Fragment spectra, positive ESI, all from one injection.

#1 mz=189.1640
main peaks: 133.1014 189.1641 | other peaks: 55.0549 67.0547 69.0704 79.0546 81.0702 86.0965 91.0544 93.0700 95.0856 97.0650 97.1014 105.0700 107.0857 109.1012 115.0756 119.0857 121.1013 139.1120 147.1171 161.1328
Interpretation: The ion at 95.0856 would be the monomer if this is a proton-bound dimer. Losses from the precursor: C2H4 to 161.1328, C3H6 to 147.1171, C4H8 to 133.1014, C5H8 to 121.1013. Small ions: 161.1328 C12H17+, 147.1171 C11H15+, 133.1014 C10H13+, 121.1013 C9H13+, 119.0857 C9H11+, 109.1012 C8H13+, 107.0857 C8H11+, 105.0700 C8H9+, 97.1014 C7H13+, 95.0856 C7H11+, 93.0700 C7H9+, 91.0544 C7H7+, 81.0702 C6H9+, 79.0546 C6H7+, 69.0704 C5H9+, 67.0547 C5H7+, 55.0549 C4H7+. Possible markers: 91.0544 (benzyl or tropylium). No confident formula. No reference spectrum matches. Retention time: 536 s.

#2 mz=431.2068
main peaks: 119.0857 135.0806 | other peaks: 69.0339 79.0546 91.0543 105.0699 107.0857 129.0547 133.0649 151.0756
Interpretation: Best ion formula, uncertain: C24H31O7+. (p = 0.63). Retention time: 558 s.
Assigned peaks: m/z 69.0339 C4H5O+; m/z 107.0857 C8H11+; m/z 119.0857 C9H11+; m/z 133.0649 C9H9O+; m/z 135.0806 C9H11O+; m/z 151.0756 C9H11O2+

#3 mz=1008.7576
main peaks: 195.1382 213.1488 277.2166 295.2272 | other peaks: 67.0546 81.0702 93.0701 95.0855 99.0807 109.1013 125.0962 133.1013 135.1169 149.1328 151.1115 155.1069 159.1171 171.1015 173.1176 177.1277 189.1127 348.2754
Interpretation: Small ions: 173.1176 C9H17O3+, 159.1171 C12H15+, 155.1069 C9H15O2+, 149.1328 C11H17+, 135.1169 C10H15+, 133.1013 C10H13+, 125.0962 C8H13O+, 93.0701 C7H9+, 81.0702 C6H9+, 67.0546 C5H7+. No confident formula. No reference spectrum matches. Retention time: 550 s.

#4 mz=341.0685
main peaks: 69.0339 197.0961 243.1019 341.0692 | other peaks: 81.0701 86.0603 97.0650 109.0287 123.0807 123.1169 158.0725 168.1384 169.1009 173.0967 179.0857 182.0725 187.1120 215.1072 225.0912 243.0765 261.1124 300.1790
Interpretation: Ion C15H17O7S+, likely [M+H]+ of C15H16O7S; structure open. (p = 0.81). Retention time: 537 s.
Assigned peaks: m/z 69.0339 C4H5O+; m/z 169.1009 C13H13+; m/z 173.0967 C12H13O+; m/z 187.1120 C13H15O+; m/z 197.0961 C14H13O+; m/z 215.1072 C14H15O2+; m/z 243.1019 C15H15O3+ loss of H2O4S; m/z 261.1124 C15H17O4+ loss of SO3; m/z 341.0692 C15H17O7S+ (precursor)
Possible structures for C15H16O7S [M+H]+ (probability): C=C1C(=O)OC2C3C(C)=CC(=O)C3=C(C)CC(OS(=O)(=O)O)C12 0.27; C=C1C(=O)OC2CC(C)=C3C(=O)C=C(C)C3C(OS(=O)(=O)O)C12 (in silico) 0.03; something else 0.70

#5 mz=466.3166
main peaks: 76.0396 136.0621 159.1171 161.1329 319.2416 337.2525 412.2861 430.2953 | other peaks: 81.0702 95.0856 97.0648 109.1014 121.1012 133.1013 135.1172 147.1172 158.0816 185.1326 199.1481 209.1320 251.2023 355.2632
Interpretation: [M+H]+ of C26H43NO6; best candidate, uncertain: glycohyocholic acid, CC(CCC(=O)NCC(=O)O)C1CCC2C3C(O)C(O)C4CC(O)CCC4(C)C3CCC12C. Class: Steroids and steroid derivatives. (p = 0.67). Retention time: 541 s.
Assigned peaks: m/z 76.0396 C2H6NO2+; m/z 81.0702 C6H9+; m/z 95.0856 C7H11+; m/z 97.0648 C6H9O+; m/z 109.1014 C8H13+; m/z 121.1012 C9H13+; m/z 133.1013 C10H13+; m/z 135.1172 C10H15+; m/z 147.1172 C11H15+; m/z 158.0816 C7H12NO3+; m/z 159.1171 C12H15+; m/z 161.1329 C12H17+; m/z 185.1326 C14H17+; m/z 199.1481 C15H19+; m/z 209.1320 C16H17+; m/z 319.2416 C24H31+; m/z 337.2525 C24H33O+; m/z 355.2632 C24H35O2+; m/z 412.2861 C26H38NO3+ loss of 3 H2O; m/z 430.2953 C26H40NO4+ loss of 2 H2O
Possible structures for C26H43NO6 [M+H]+ (probability): glycohyocholic acid, CC(CCC(=O)NCC(=O)O)C1CCC2C3C(O)C(O)C4CC(O)CCC4(C)C3CCC12C 0.67; something else 0.33

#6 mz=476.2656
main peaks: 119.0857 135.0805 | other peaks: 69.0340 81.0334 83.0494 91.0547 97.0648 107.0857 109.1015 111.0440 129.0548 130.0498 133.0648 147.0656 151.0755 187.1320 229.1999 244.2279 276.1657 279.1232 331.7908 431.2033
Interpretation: Best ion formula, uncertain: C26H38NO7+. (p = 0.61). Retention time: 558 s.
Assigned peaks: m/z 69.0340 C4H5O+; m/z 83.0494 C5H7O+; m/z 107.0857 C8H11+; m/z 109.1015 C8H13+; m/z 111.0440 C6H7O2+; m/z 119.0857 C9H11+; m/z 129.0548 C6H9O3+; m/z 133.0648 C9H9O+; m/z 135.0805 C9H11O+; m/z 147.0656 C6H11O4+; m/z 151.0755 C9H11O2+; m/z 279.1232 C15H19O5+

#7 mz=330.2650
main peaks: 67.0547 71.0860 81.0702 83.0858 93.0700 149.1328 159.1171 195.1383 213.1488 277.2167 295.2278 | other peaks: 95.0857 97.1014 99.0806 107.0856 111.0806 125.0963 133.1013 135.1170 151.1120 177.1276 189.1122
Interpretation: Ion C18H36NO4+, likely [M+NH4]+ of C18H32O4; structure open. (p = 0.94). Retention time: 548 s.
Assigned peaks: m/z 67.0547 C5H7+; m/z 71.0860 C5H11+; m/z 81.0702 C6H9+; m/z 83.0858 C6H11+; m/z 93.0700 C7H9+; m/z 95.0857 C7H11+; m/z 97.1014 C7H13+; m/z 99.0806 C6H11O+; m/z 107.0856 C8H11+; m/z 111.0806 C7H11O+; m/z 125.0963 C8H13O+; m/z 133.1013 C10H13+; m/z 135.1170 C10H15+; m/z 149.1328 C11H17+; m/z 151.1120 C10H15O+; m/z 159.1171 C12H15+; m/z 177.1276 C12H17O+; m/z 189.1122 C9H17O4+; m/z 213.1488 C12H21O3+; m/z 277.2167 C18H29O2+ loss of 2 H2O + NH3; m/z 295.2278 C18H31O3+ loss of H2O + NH3

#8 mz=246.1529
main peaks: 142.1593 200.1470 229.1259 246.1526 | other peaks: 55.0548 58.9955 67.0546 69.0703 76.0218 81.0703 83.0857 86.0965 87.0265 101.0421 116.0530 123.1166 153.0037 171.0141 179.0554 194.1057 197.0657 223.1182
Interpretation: [M+H]+ of C12H23NO2S; best candidate, uncertain: 2-octyl-1,3-thiazolidine-4-carboxylic acid, CCCCCCCCC1NC(C(=O)O)CS1. (p = 0.69). Retention time: 539 s.
Assigned peaks: m/z 55.0548 C4H7+; m/z 58.9955 C2H3S+; m/z 67.0546 C5H7+; m/z 69.0703 C5H9+; m/z 76.0218 C2H6NS+; m/z 81.0703 C6H9+; m/z 83.0857 C6H11+; m/z 86.0965 C5H12N+; m/z 87.0265 C4H7S+; m/z 101.0421 C5H9S+; m/z 116.0530 C5H10NS+; m/z 123.1166 C9H15+; m/z 142.1593 C9H20N+; m/z 200.1470 C11H22NS+ loss of CH2O2; m/z 229.1259 C12H21O2S+ loss of NH3; m/z 246.1526 C12H24NO2S+ (precursor)
Possible structures for C12H23NO2S [M+H]+ (probability): 2-octyl-1,3-thiazolidine-4-carboxylic acid, CCCCCCCCC1NC(C(=O)O)CS1 0.69; something else 0.31

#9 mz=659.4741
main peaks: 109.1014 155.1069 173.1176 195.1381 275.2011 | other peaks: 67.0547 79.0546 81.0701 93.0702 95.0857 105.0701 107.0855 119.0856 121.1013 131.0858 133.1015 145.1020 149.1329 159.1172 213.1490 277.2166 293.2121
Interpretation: Ranked ion formulas (unconfirmed): C36H67O10+ 0.82. Top candidate: [M+H]+ of C36H66O10. Under C36H67O10+: main product ions: 293.2121 C18H29O3+, 277.2166 C18H29O2+, 275.2011 C18H27O2+, 213.1490 C12H21O3+, 195.1381 C12H19O2+, 173.1176 C9H17O3+, 159.1172 C12H15+, 155.1069 C9H15O2+, 149.1329 C11H17+, 145.1020 C11H13+, 133.1015 C10H13+, 131.0858 C10H11+, 121.1013 C9H13+, 119.0856 C9H11+, 109.1014 C8H13+, 107.0855 C8H11+, 105.0701 C8H9+, 95.0857 C7H11+, 93.0702 C7H9+, 81.0701 C6H9+, 79.0546 C6H7+, 67.0547 C5H7+. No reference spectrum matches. Retention time: 559 s.

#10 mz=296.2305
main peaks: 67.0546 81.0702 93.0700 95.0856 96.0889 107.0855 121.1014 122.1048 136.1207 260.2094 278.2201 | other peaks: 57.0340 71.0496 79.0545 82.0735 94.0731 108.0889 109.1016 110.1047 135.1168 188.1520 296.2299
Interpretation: Composition C18H31O3+; not identified further. The selected precursor is its M+1 isotope peak. (p = 0.98). Retention time: 539 s.

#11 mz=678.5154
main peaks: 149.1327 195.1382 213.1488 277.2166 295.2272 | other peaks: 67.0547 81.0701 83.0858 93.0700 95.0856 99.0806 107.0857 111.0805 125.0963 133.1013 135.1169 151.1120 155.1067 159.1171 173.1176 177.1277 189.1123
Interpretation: Ion C36H72NO10+, likely [M+NH4]+ of C36H68O10; structure open. (p = 0.74). Retention time: 545 s.
Assigned peaks: m/z 67.0547 C5H7+; m/z 81.0701 C6H9+; m/z 83.0858 C6H11+; m/z 93.0700 C7H9+; m/z 95.0856 C7H11+; m/z 99.0806 C6H11O+; m/z 107.0857 C8H11+; m/z 111.0805 C7H11O+; m/z 125.0963 C8H13O+; m/z 133.1013 C10H13+; m/z 135.1169 C10H15+; m/z 149.1327 C11H17+; m/z 151.1120 C10H15O+; m/z 155.1067 C9H15O2+; m/z 159.1171 C12H15+; m/z 173.1176 C9H17O3+; m/z 177.1277 C12H17O+; m/z 189.1123 C9H17O4+; m/z 195.1382 C12H19O2+; m/z 213.1488 C12H21O3+; m/z 277.2166 C18H29O2+; m/z 295.2272 C18H31O3+

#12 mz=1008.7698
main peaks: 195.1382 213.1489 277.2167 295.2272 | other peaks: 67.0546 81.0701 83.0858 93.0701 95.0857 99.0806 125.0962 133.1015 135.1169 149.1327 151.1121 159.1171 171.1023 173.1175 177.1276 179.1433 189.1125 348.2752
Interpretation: Small ions: 159.1171 C12H15+, 151.1121 C10H15O+, 149.1327 C11H17+, 135.1169 C10H15+, 133.1015 C10H13+, 93.0701 C7H9+, 81.0701 C6H9+. No confident formula. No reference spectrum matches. Retention time: 548 s.

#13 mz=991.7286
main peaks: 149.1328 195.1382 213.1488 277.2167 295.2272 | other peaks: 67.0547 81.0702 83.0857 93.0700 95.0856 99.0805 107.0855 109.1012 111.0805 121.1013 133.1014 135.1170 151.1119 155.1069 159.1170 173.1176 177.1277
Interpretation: Small ions: 173.1176 C9H17O3+, 159.1170 C12H15+, 155.1069 C9H15O2+, 151.1119 C10H15O+, 149.1328 C11H17+, 135.1170 C10H15+, 133.1014 C10H13+, 121.1013 C9H13+, 109.1012 C8H13+, 107.0855 C8H11+, 99.0805 C6H11O+, 95.0856 C7H11+, 93.0700 C7H9+, 83.0857 C6H11+, 81.0702 C6H9+, 67.0547 C5H7+. No confident formula. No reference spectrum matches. Retention time: 551 s.

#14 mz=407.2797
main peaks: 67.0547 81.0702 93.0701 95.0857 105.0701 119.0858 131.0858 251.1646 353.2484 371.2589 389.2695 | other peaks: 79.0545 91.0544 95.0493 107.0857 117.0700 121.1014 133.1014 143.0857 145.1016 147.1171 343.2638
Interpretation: Ion C24H39O5+, likely [M+H]+ of C24H38O5; structure open. Class: Steroids and steroid derivatives. (p = 0.83). Retention time: 547 s.
Assigned peaks: m/z 67.0547 C5H7+; m/z 79.0545 C6H7+; m/z 81.0702 C6H9+; m/z 91.0544 C7H7+; m/z 93.0701 C7H9+; m/z 95.0493 C6H7O+; m/z 95.0857 C7H11+; m/z 105.0701 C8H9+; m/z 107.0857 C8H11+; m/z 117.0700 C9H9+; m/z 119.0858 C9H11+; m/z 121.1014 C9H13+; m/z 131.0858 C10H11+; m/z 133.1014 C10H13+; m/z 143.0857 C11H11+; m/z 145.1016 C11H13+; m/z 147.1171 C11H15+; m/z 251.1646 C15H23O3+; m/z 343.2638 C23H35O2+ loss of CH2O2 + H2O; m/z 353.2484 C24H33O2+ loss of 3 H2O; m/z 371.2589 C24H35O3+ loss of 2 H2O; m/z 389.2695 C24H37O4+ loss of H2O
Possible structures for C24H38O5 [M+H]+ (probability): CC(CCC(=O)O)C1CCC2C3C(=O)C(O)C4CC(O)CCC4(C)C3CCC12C 0.05; 3alpha,12beta-Dihydroxy-11-oxo-5beta-cholan-24-oic Acid, CC(CCC(=O)O)C1CCC2C3CCC4CC(O)CCC4(C)C3C(=O)C(O)C12C 0.04; CC(CCC(=O)O)C1CCC2C3C(=O)CC4CC(O)CCC4(C)C3C(O)CC12C 0.03; CC12CCC(O)CC1C(=O)CC1C2CCC2(C)C(C(CO)CCC(=O)O)CCC12 (in silico) 0.03; something else 0.85

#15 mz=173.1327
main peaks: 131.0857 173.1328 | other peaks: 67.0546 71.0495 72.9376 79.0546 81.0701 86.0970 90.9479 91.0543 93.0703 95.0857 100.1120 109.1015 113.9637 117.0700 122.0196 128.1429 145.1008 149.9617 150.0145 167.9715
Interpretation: Losses from the precursor: C2H4 to 145.1008, C3H6 to 131.0857, C4H8 to 117.0700, C6H6 to 95.0857. Small ions: 131.0857 C10H11+, 117.0700 C9H9+, 95.0857 C7H11+, 93.0703 C7H9+, 91.0543 C7H7+, 81.0701 C6H9+, 79.0546 C6H7+, 67.0546 C5H7+. No confident formula. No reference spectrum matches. Retention time: 536 s.

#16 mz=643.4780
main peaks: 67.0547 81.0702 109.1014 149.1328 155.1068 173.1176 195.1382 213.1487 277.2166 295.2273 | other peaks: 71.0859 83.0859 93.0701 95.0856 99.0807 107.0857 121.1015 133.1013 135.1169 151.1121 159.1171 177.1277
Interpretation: Best ion formula, uncertain: C36H67O9+. Another ion of the same compound would help confirm this. (p = 0.81). Retention time: 552 s.
Assigned peaks: m/z 67.0547 C5H7+; m/z 71.0859 C5H11+; m/z 81.0702 C6H9+; m/z 83.0859 C6H11+; m/z 93.0701 C7H9+; m/z 95.0856 C7H11+; m/z 99.0807 C6H11O+; m/z 107.0857 C8H11+; m/z 109.1014 C8H13+; m/z 121.1015 C9H13+; m/z 133.1013 C10H13+; m/z 135.1169 C10H15+; m/z 149.1328 C11H17+; m/z 151.1121 C10H15O+; m/z 155.1068 C9H15O2+; m/z 159.1171 C12H15+; m/z 173.1176 C9H17O3+; m/z 177.1277 C12H17O+; m/z 195.1382 C12H19O2+; m/z 213.1487 C12H21O3+; m/z 277.2166 C18H29O2+; m/z 295.2273 C18H31O3+

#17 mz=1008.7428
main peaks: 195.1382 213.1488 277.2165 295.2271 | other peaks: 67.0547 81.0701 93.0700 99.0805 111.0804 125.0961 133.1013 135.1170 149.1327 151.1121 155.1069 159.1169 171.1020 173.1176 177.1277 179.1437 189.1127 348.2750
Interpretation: Small ions: 173.1176 C9H17O3+, 159.1169 C12H15+, 155.1069 C9H15O2+, 151.1121 C10H15O+, 149.1327 C11H17+, 135.1170 C10H15+, 133.1013 C10H13+, 93.0700 C7H9+, 81.0701 C6H9+, 67.0547 C5H7+. No confident formula. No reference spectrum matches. Retention time: 550 s.

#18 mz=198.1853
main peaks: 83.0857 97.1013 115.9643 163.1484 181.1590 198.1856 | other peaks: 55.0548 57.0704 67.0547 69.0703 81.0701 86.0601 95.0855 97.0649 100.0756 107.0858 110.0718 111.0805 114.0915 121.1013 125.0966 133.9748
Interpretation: Best ion formula, uncertain: C12H24NO+. (p = 0.68). Retention time: 543 s.
Assigned peaks: m/z 55.0548 C4H7+; m/z 57.0704 C4H9+; m/z 67.0547 C5H7+; m/z 69.0703 C5H9+; m/z 81.0701 C6H9+; m/z 83.0857 C6H11+; m/z 86.0601 C4H8NO+; m/z 95.0855 C7H11+; m/z 97.0649 C6H9O+; m/z 97.1013 C7H13+; m/z 100.0756 C5H10NO+ loss of C7H14; m/z 107.0858 C8H11+ loss of C4H13NO; m/z 111.0805 C7H11O+ loss of C5H13N; m/z 114.0915 C6H12NO+ loss of C6H12; m/z 121.1013 C9H13+ loss of C3H11NO; m/z 125.0966 C8H13O+ loss of C4H11N; m/z 163.1484 C12H19+ loss of H2O + NH3; m/z 181.1590 C12H21O+ loss of NH3; m/z 198.1856 C12H24NO+ (precursor)

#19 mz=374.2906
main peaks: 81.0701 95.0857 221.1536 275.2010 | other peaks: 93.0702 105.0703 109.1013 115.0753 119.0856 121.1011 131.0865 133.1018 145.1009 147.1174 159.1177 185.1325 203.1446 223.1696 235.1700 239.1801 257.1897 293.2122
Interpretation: Ion C20H40NO5+, likely [M+NH4]+ of C20H36O5; structure open. (p = 0.88). Retention time: 557 s.
Assigned peaks: m/z 81.0701 C6H9+; m/z 93.0702 C7H9+; m/z 95.0857 C7H11+; m/z 105.0703 C8H9+; m/z 109.1013 C8H13+; m/z 115.0753 C6H11O2+; m/z 119.0856 C9H11+; m/z 121.1011 C9H13+; m/z 131.0865 C10H11+; m/z 133.1018 C10H13+; m/z 145.1009 C11H13+; m/z 147.1174 C11H15+; m/z 159.1177 C12H15+; m/z 185.1325 C14H17+; m/z 257.1897 C18H25O+; m/z 275.2010 C18H27O2+ loss of C2H13NO3; m/z 293.2122 C18H29O3+ loss of C2H11NO2

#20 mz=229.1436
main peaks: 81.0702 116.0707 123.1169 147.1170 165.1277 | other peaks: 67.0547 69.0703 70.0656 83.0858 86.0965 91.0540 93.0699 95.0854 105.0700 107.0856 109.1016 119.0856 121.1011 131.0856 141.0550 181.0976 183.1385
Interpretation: Losses from the precursor: CH2O2 + H2O to 165.1277. Small ions: 165.1277 C11H17O+, 141.0550 C7H9O3+, 123.1169 C9H15+, 121.1011 C9H13+, 109.1016 C8H13+, 107.0856 C8H11+, 95.0854 C7H11+, 93.0699 C7H9+, 86.0965 C5H12N+, 83.0858 C6H11+, 81.0702 C6H9+, 70.0656 C4H8N+, 69.0703 C5H9+, 67.0547 C5H7+. Possible markers: 70.0656 (proline immonium). No confident formula. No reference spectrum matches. Retention time: 558 s.

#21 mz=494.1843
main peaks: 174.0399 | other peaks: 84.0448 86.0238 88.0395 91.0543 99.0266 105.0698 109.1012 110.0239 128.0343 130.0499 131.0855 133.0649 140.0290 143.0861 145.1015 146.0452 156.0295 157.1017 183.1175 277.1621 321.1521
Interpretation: Ranked ion formulas (unconfirmed): C24H32NO8S+ 0.65. Under C24H32NO8S+: fragment formulas: 321.1521 C18H25O3S+, 277.1621 C17H25OS+, 183.1175 C14H15+, 174.0399 C6H8NO5+, 157.1017 C12H13+, 156.0295 C6H6NO4+, 145.1015 C11H13+, 143.0861 C11H11+, 133.0649 C9H9O+, 131.0855 C10H11+, 109.1012 C8H13+, 105.0698 C8H9+, 99.0266 C5H7S+, 91.0543 C7H7+. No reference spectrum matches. Retention time: 537 s.

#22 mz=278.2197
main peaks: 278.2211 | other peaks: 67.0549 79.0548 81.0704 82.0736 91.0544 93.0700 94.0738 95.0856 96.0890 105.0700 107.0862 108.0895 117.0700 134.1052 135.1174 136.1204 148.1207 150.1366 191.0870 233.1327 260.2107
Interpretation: Best ion formula, uncertain: C18H29O2+. The selected precursor is its M+1 isotope peak. (p = 0.81). Retention time: 557 s.

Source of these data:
Source: Bacteroides thetaiotaomicron
MS platform: Q Exactive
Study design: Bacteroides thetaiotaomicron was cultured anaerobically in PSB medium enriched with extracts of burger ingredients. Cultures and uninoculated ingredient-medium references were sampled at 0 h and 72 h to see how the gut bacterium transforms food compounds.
Treatment: Lettuce extract
Time: 0 h
Strain: VPI-5482
Medium: PSB
Extract: C18 SPE, methanol-water (1:1)
Method: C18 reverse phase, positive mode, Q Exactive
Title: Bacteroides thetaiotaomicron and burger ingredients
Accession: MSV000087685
